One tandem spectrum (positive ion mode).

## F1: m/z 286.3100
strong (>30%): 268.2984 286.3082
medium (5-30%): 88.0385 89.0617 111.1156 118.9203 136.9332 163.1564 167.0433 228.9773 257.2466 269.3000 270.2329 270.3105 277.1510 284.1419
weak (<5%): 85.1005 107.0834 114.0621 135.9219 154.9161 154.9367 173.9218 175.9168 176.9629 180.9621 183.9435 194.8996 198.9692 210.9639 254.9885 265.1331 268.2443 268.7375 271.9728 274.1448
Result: A weak lead: SPB 18:0;O, C18H39NO, [M+H]+. Eluted at 7.5 min.

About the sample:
Species: Mus musculus
MS platform: maXis
Preparation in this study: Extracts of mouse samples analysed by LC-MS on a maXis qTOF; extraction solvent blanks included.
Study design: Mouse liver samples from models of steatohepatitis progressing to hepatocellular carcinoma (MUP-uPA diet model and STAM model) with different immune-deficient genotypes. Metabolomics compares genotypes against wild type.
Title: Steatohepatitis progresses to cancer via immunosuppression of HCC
Keywords: HCC, NAFLD, NASH
Accession: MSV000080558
